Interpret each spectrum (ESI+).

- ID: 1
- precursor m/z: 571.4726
79.055	41 (C6H7+)
81.071	67 (C6H9+)
83.086	127 (C6H11+)
84.045	76
85.102	29 (C6H13+)
91.055	20 (C7H7+)
93.070	86 (C7H9+)
95.086	86 (C7H11+)
97.102	150 (C7H13+)
102.055	45
105.070	33 (C8H9+)
107.086	50 (C8H11+)
109.101	47 (C8H13+)
111.117	51 (C8H15+)
119.086	29 (C9H11+)
121.101	101 (C9H13+)
123.117	19 (C9H15+)
125.132	19 (C9H17+)
130.050	49
131.085	23 (C10H11+)
133.101	21 (C10H13+)
135.117	89 (C10H15+)
145.101	17 (C11H13+)
147.117	32 (C11H15+)
148.061	34
173.133	31 (C13H17+)
261.220	39 (C18H29O+)
276.232	18
277.216	68 (C18H29O2+)
311.260	16
317.246	22 (C21H33O2+)
378.264	37
397.376	16
424.269	44
553.311	24
571.472	999 (C37H63O4+ precursor)
Assignment: Tentative composition C37H63O4+. Retention 395 s.

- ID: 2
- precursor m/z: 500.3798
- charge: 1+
57.034	85 (C3H5O+)
59.050	999 (C3H7O+)
99.081	42 (C6H11O+)
101.096	25
115.076	70 (C6H11O2+)
117.091	693 (C6H13O2+)
123.117	15
148.059	16
175.133	286 (C9H19O3+)
195.002	24
233.175	93 (C12H25O4+)
291.217	33
294.062	15
388.058	15
437.975	18
483.353	39
Assignment: Likely PPG (8), CC(O)COC(C)COC(C)COC(C)COC(C)COC(C)COC(C)COC(C)CO (C24H50O9, [M+NH4]+). Likely class: Organooxygen compounds. Confidence 0.72. Retention 399 s.
Possible structures for C24H50O9 [M+NH4]+ (probability): PPG (8), CC(O)COC(C)COC(C)COC(C)COC(C)COC(C)COC(C)COC(C)CO 72%; CC(O)COC(C)COC(C)COC(C)COCC(C)OCC(C)OCC(C)OCC(C)O 6%; something else 22%

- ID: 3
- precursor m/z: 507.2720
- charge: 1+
67.055	51 (C5H7+)
79.055	25
81.071	110 (C6H9+)
83.086	29
93.070	57 (C7H9+)
95.086	126 (C7H11+)
98.985	57 (H4O4P+)
105.070	36
107.086	49 (C8H11+)
109.101	63 (C8H13+)
119.086	61 (C9H11+)
121.101	69 (C9H13+)
123.117	44 (C9H15+)
133.101	59 (C10H13+)
135.117	59 (C10H15+)
145.102	26
147.116	44 (C11H15+)
149.132	42 (C11H17+)
155.010	161 (C3H8O5P+)
159.116	28
161.131	45
163.148	30
173.021	63 (C3H10O6P+)
173.132	34
195.003	138
243.211	71 (C18H27+)
247.058	36
261.221	110 (C18H29O+)
313.273	49 (C19H37O3+)
317.247	75 (C21H33O2+)
334.283	43
334.316	34
335.258	999 (C21H35O3+)
382.007	24
471.249	29
507.278	44 (C24H44O9P+ precursor)
Assignment: Likely the lipid LPG 18:3 (C24H43O9P, [M+H]+). Confidence 0.79. Retention 403 s.

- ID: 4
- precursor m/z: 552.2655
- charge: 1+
55.904	21
57.070	25
59.991	20
69.034	999 (C4H5O+)
87.044	141 (C4H7O2+)
155.070	775 (C8H11O3+)
173.081	212 (C8H13O4+)
191.091	60 (C8H15O5+)
234.193	28
241.107	91 (C12H17O5+)
259.117	209 (C12H19O6+)
276.828	25
277.128	71 (C12H21O7+)
334.265	42
334.301	64
345.154	90 (C16H25O8+)
363.165	47 (C16H27O9+)
388.822	25
Assignment: Likely CC(O)CC(=O)OC(C)CC(=O)OC(C)CC(=O)OC(C)CC(=O)OC(C)CC(=O)OC(C)CC(=O)O (C24H38O13, [M+NH4]+). Likely class: Carboxylic acids and derivatives. Confidence 0.78. Retention 404 s.
Possible structures for C24H38O13 [M+NH4]+ (probability): CC(O)CC(=O)OC(C)CC(=O)OC(C)CC(=O)OC(C)CC(=O)OC(C)CC(=O)OC(C)CC(=O)O 78%; something else 22%

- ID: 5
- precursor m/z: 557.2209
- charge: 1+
81.070	23 (C6H9+)
82.913	19
103.988	18
109.101	23 (C8H13+)
111.916	17
153.117	21
195.062	68 (C8H12NaO4+)
213.073	35 (C8H14NaO5+)
239.238	26 (C16H31O+)
281.099	242 (C12H18NaO6+)
299.110	162 (C12H20NaO7+)
313.274	96
324.353	20
334.264	31
334.298	46
334.332	29
367.136	244 (C16H24NaO8+)
385.147	121 (C16H26NaO9+)
453.172	140 (C20H30NaO10+)
463.395	23
471.185	116
557.220	999 (C24H38NaO13+ precursor)
Assignment: Likely CC(O)CC(=O)OC(C)CC(=O)OC(C)CC(=O)OC(C)CC(=O)OC(C)CC(=O)OC(C)CC(=O)O (C24H38O13, [M+Na]+). Likely class: Carboxylic acids and derivatives. Confidence 0.77. Retention 408 s.
Possible structures for C24H38O13 [M+Na]+ (probability): CC(O)CC(=O)OC(C)CC(=O)OC(C)CC(=O)OC(C)CC(=O)OC(C)CC(=O)OC(C)CC(=O)O 77%; something else 23%

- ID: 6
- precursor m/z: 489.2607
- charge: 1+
57.034	48 (C3H5O+)
67.055	59 (C5H7+)
69.070	48 (C5H9+)
81.070	118 (C6H9+)
93.070	81 (C7H9+)
95.086	149 (C7H11+)
98.984	55 (H4O4P+)
105.070	73 (C8H9+)
107.086	69 (C8H11+)
109.101	113 (C8H13+)
119.086	65 (C9H11+)
121.101	111 (C9H13+)
123.117	52 (C9H15+)
133.101	103 (C10H13+)
135.117	109 (C10H15+)
137.132	37
145.101	38
147.117	101 (C11H15+)
149.132	80 (C11H17+)
155.010	485 (C3H8O5P+)
159.117	52 (C12H15+)
161.133	106 (C12H17+)
163.148	53 (C12H19+)
173.133	60 (C13H17+)
187.148	46 (C14H19+)
211.036	48 (C6H12O6P+)
229.046	59 (C6H14O7P+)
243.211	207 (C18H27+)
261.221	352 (C18H29O+)
317.248	128 (C21H33O2+)
334.304	59
334.338	50
334.372	45
335.258	999 (C21H35O3+)
415.221	51
471.253	142 (C24H40O7P+)
Assignment: Tentative composition C24H42O8P+. Likely class: Glycerophospholipids. Confidence 0.79. Retention 424 s.

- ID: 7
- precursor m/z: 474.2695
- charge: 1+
67.055	128 (C5H7+)
85.065	62 (C5H9O+)
95.050	50 (C6H7O+)
95.086	139 (C7H11+)
113.060	166 (C6H9O2+)
131.070	52 (C6H11O3+)
141.091	52 (C8H13O2+)
159.101	62 (C8H15O3+)
187.096	26
215.128	27
299.149	379 (C15H23O6+)
327.180	999 (C17H27O6+)
474.269	14 (C23H40NO9+ precursor)
Assignment: Tentative composition C23H40NO9+. Confidence 0.51. Retention 442 s.

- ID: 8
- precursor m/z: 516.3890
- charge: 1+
60.082	9
73.029	5
86.097	16
104.107	430 (C5H14NO+)
132.102	114 (C6H14NO2+)
178.107	37 (C7H16NO4+)
516.389	999 (C28H54NO7+ precursor)
Assignment: Tentatively LDGCC 18:1, CCCCCCCCC=CCCCCCCCC(=O)OCC(O)COC(OCC[N+](C)(C)C)C(=O)[O-] or a related isomer (C28H53NO7, [M+H]+). Confidence 0.63. Retention 453 s.
Possible structures for C28H53NO7 [M+H]+ (probability): LDGCC 18:1, CCCCCCCCC=CCCCCCCCC(=O)OCC(O)COC(OCC[N+](C)(C)C)C(=O)[O-] 63%; something else 37%

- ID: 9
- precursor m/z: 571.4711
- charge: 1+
55.055	127 (C4H7+)
57.071	146 (C4H9+)
67.055	138 (C5H7+)
69.071	272 (C5H9+)
71.086	101 (C5H11+)
79.055	136 (C6H7+)
81.070	196 (C6H9+)
83.086	351 (C6H11+)
85.102	59 (C6H13+)
91.055	47 (C7H7+)
93.070	205 (C7H9+)
95.086	196 (C7H11+)
97.102	344 (C7H13+)
105.070	53 (C8H9+)
107.086	146 (C8H11+)
109.101	113 (C8H13+)
111.117	166 (C8H15+)
117.070	24 (C9H9+)
119.086	75 (C9H11+)
121.101	207 (C9H13+)
123.117	36 (C9H15+)
125.132	34 (C9H17+)
131.086	49 (C10H11+)
133.101	66 (C10H13+)
135.117	130 (C10H15+)
145.101	37 (C11H13+)
147.117	52 (C11H15+)
149.132	63 (C11H17+)
159.117	48 (C12H15+)
161.132	42 (C12H17+)
163.148	22 (C12H19+)
173.133	37 (C13H17+)
175.148	22 (C13H19+)
261.221	73 (C18H29O+)
270.206	38
571.471	999 (C37H63O4+ precursor)
Assignment: Tentative composition C37H63O4+. Retention 457 s.

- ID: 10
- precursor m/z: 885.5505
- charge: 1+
69.070	13
83.086	11
519.239	15
534.225	12
546.222	22
547.234	962 (C33H31N4O4+)
575.227	22
579.260	119 (C34H35N4O5+)
606.246	245 (C35H34N4O6+•)
607.254	999 (C35H35N4O6+)
857.556	49 (C54H73N4O5+)
885.551	140 (C55H73N4O6+ precursor)
Assignment: Tentatively Pheophytin-b, C=Cc1c(C)c2cc3nc(c4c5[nH]c(cc6nc(cc1[nH]2)C(C=O)=C6CC)c(C)c5C(=O)C4C(=O)OC)C(CCC(=O)OCC=C(C)CCCC(C)CCCC(C)CCCC(C)C)C3C or a related isomer (C55H72N4O6, [M+H]+). Likely class: Tetrapyrroles and derivatives. Confidence 0.67. Retention 458 s.
Possible structures for C55H72N4O6 [M+H]+ (probability): Pheophytin-b, C=Cc1c(C)c2cc3nc(c4c5[nH]c(cc6nc(cc1[nH]2)C(C=O)=C6CC)c(C)c5C(=O)C4C(=O)OC)C(CCC(=O)OCC=C(C)CCCC(C)CCCC(C)CCCC(C)C)C3C 67%; something else 33%

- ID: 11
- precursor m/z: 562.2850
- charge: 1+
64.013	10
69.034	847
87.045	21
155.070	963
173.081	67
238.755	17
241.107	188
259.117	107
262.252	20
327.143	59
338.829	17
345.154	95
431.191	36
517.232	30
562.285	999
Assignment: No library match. Tentative formulas, best first: C26H44NO12+ 0.85. Assuming C26H44NO12+: main product ions: 345.154 C16H25O8+, 327.143 C16H23O7+, 259.117 C12H19O6+, 241.107 C12H17O5+, 173.081 C8H13O4+, 155.070 C8H11O3+, 69.034 C4H5O+. Retention 462 s.

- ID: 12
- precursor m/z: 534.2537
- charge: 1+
69.034	999 (C4H5O+)
87.045	36
155.070	822 (C8H11O3+)
173.081	62 (C8H13O4+)
241.107	128 (C12H17O5+)
259.117	66 (C12H19O6+)
327.143	24
345.154	44 (C16H25O8+)
431.191	16
Assignment: C24H40NO12+; most likely C24H36O12 as [M+NH4]+. No structure assigned. Likely class: Carboxylic acids and derivatives. Confidence 0.84. Retention 463 s.
Possible structures for C24H36O12 [M+NH4]+ (probability): CC1CC(=O)OC(C)CC(=O)OC(C)CC(=O)OC(C)CC(=O)OC(C)CC(=O)OC(C)CC(=O)O1 41%; something else 59%

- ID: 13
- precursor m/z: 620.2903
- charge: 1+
69.034	999 (C4H5O+)
87.044	25
155.070	937 (C8H11O3+)
173.081	60 (C8H13O4+)
241.107	167 (C12H17O5+)
259.117	70 (C12H19O6+)
327.143	41 (C16H23O7+)
345.154	64 (C16H25O8+)
431.191	15
Assignment: [M+NH4]+ of C28H42O14; best candidate, uncertain: CC1CC(=O)OC(C)CC(=O)OC(C)CC(=O)OC(C)CC(=O)OC(C)CC(=O)OC(C)CC(=O)OC(C)CC(=O)O1. Confidence 0.62. Retention 468 s.
Possible structures for C28H42O14 [M+NH4]+ (probability): CC1CC(=O)OC(C)CC(=O)OC(C)CC(=O)OC(C)CC(=O)OC(C)CC(=O)OC(C)CC(=O)OC(C)CC(=O)O1 62%; something else 38%

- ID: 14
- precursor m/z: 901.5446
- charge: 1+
69.070	19
517.222	22
529.225	24
535.235	11
545.218	137 (C33H29N4O4+)
547.233	31
562.218	36
563.228	562 (C33H31N4O5+)
573.212	43 (C34H29N4O5+)
577.244	15
579.260	18
589.241	17
591.243	31
593.274	22
595.257	41 (C34H35N4O6+)
605.239	318 (C35H33N4O6+)
606.248	10
607.255	32
622.240	200 (C35H34N4O7+•)
623.249	999 (C35H35N4O7+)
841.523	12
873.552	26
883.534	13
901.548	204 (C55H73N4O7+ precursor)
Assignment: Tentatively C=CC1=C(C)C2=NC1=CC1=NC(=C(CC)C1=CO)C=c1[nH]c3c(c1C)C(=O)C(O)(C(=O)OC)C=3C1=NC(=C2)C(C)C1CCC(=O)OCC=C(C)CCCC(C)CCCC(C)CCCC(C)C or a related isomer (C55H72N4O7, [M+H]+). Confidence 0.50. Retention 479 s.
Possible structures for C55H72N4O7 [M+H]+ (probability): C=CC1=C(C)C2=NC1=CC1=NC(=C(CC)C1=CO)C=c1[nH]c3c(c1C)C(=O)C(O)(C(=O)OC)C=3C1=NC(=C2)C(C)C1CCC(=O)OCC=C(C)CCCC(C)CCCC(C)CCCC(C)C 50%; something else 50%

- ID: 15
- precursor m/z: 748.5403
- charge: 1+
57.071	99 (C4H9+)
71.086	181 (C5H11+)
73.029	10
73.065	50 (C4H9O+)
83.086	24
85.102	190 (C6H13+)
87.045	108 (C4H7O2+)
89.060	999 (C4H9O2+)
91.076	13
97.101	13
99.117	29
117.091	65 (C6H13O2+)
130.086	17
131.070	53 (C6H11O3+)
133.086	700 (C6H13O3+)
135.101	17
141.163	61 (C10H21+)
161.117	18
175.096	29
177.112	248 (C8H17O4+)
184.073	125 (C9H12O4+•)
221.138	47 (C10H21O5+)
229.216	14
265.165	16
273.242	21
283.174	13
591.358	15
731.516	14
Assignment: Tentatively CCCCCCCCCCOCCOCCOCCOCCOCCOCCOCCOCCOCCOCCOCCOCCOCCO or a related isomer (C36H74O14, [M+NH4]+). Likely class: Organooxygen compounds. Confidence 0.60. Retention 486 s.
Possible structures for C36H74O14 [M+NH4]+ (probability): CCCCCCCCCCOCCOCCOCCOCCOCCOCCOCCOCCOCCOCCOCCOCCOCCO 60%; something else 40%

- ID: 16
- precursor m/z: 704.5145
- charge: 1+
57.071	118 (C4H9+)
71.086	153 (C5H11+)
73.065	43 (C4H9O+)
83.086	20
85.102	187 (C6H13+)
87.044	96 (C4H7O2+)
89.060	999 (C4H9O2+)
99.117	33
107.070	14
117.091	58 (C6H13O2+)
130.086	13
131.070	45 (C6H11O3+)
133.086	721 (C6H13O3+)
135.102	17
141.163	55 (C10H21+)
161.117	17
175.097	25
177.112	236 (C8H17O4+)
221.138	56 (C10H21O5+)
223.153	12
239.149	10
265.164	15
273.242	29
283.175	11
309.190	13
439.203	15
495.265	80
547.334	28
551.327	81
607.391	64
663.451	29
687.490	19
704.520	26 (C34H74NO13+ precursor)
Assignment: Tentatively CCCCCCCCCCOCCOCCOCCOCCOCCOCCOCCOCCOCCOCCOCCOCCO or a related isomer (C34H70O13, [M+NH4]+). Likely class: Organooxygen compounds. Confidence 0.52. Retention 487 s.
Possible structures for C34H70O13 [M+NH4]+ (probability): CCCCCCCCCCOCCOCCOCCOCCOCCOCCOCCOCCOCCOCCOCCOCCO 52%; something else 48%

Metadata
Organism: Teucrium scorodonia
Acquired on: Orbitrap Fusion
Setting: botanical garden, adult live plants
Material: flower
Study: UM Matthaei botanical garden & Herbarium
Tags: Plant peptides
